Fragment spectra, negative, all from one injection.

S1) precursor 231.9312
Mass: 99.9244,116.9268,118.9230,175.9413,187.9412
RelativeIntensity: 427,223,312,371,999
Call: Likely inorganic or metal-containing ion. It comes off at 2.0 min. Energy setting: 21.5.

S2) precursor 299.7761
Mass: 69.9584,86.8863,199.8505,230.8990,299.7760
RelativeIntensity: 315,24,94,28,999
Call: Likely inorganic or metal-containing ion. It comes off at 2.0 min. Energy setting: 21.5.

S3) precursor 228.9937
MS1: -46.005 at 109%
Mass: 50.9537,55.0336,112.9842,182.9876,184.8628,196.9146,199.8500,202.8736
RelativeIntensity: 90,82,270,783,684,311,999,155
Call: Likely inorganic or metal-containing ion. It comes off at 2.0 min. Energy setting: 21.5.

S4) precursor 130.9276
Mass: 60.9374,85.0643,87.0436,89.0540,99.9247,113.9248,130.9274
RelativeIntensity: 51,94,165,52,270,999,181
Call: Likely inorganic or metal-containing ion. It comes off at 2.0 min. Energy setting: 21.5.

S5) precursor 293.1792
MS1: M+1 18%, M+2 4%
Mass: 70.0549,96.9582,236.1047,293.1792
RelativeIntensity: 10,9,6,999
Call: Composition C14H29O4S-; not identified further. This scan alone may not settle the call. It comes off at 2.0 min. Energy setting: 21.5.

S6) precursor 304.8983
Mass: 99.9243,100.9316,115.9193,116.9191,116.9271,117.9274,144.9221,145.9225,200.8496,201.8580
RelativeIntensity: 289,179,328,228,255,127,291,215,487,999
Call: Likely inorganic or metal-containing ion. The spectrum may be mixed. It comes off at 2.0 min. Energy setting: 21.5.

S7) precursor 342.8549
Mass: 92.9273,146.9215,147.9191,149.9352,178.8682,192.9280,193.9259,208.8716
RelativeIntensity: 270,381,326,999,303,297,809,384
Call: Likely inorganic or metal-containing ion. It comes off at 2.0 min. Energy setting: 21.5.

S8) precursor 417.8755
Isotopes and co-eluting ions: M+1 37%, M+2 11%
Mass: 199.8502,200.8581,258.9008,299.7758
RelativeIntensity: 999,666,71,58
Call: Likely inorganic or metal-containing ion. It comes off at 2.1 min. Energy setting: 21.5.

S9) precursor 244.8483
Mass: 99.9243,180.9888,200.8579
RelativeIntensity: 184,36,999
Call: Likely inorganic or metal-containing ion. This scan alone may not settle the call. It comes off at 2.1 min. Energy setting: 21.5.

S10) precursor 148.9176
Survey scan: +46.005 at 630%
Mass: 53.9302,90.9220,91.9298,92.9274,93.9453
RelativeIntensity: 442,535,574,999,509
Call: Likely inorganic or metal-containing ion. It comes off at 2.0 min. Energy setting: 21.5.

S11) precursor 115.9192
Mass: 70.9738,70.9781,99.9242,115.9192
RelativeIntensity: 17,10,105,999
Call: Likely inorganic or metal-containing ion. This scan alone may not settle the call. It comes off at 2.0 min. Energy setting: 21.5.

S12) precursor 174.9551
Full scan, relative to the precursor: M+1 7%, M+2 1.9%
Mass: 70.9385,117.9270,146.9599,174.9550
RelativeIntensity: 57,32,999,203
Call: Likely inorganic or metal-containing ion. It comes off at 2.0 min. Energy setting: 21.5.

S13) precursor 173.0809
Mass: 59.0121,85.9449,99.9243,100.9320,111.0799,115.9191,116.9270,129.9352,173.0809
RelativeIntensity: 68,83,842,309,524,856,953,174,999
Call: Likely inorganic or metal-containing ion. It comes off at 2.0 min. Energy setting: 21.5.

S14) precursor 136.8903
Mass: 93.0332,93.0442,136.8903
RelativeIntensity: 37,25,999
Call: Likely inorganic or metal-containing ion. This scan alone may not settle the call. It comes off at 2.0 min. Energy setting: 21.5.

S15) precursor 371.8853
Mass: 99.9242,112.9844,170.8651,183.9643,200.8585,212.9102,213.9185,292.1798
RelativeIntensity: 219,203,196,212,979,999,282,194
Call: Likely inorganic or metal-containing ion. It comes off at 2.0 min. Energy setting: 21.5.

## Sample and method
Organism: Solanum lycopersicum
Instrument: Thermo Q Exactive Plus Orbitrap
Run details: treatment: hypoxia (48 h waterlogging); strain: Moneymaker; material: roots; extract: isopropanol/chloroform/methanol lipid extraction; method: C30 reversed phase, negative mode
Project: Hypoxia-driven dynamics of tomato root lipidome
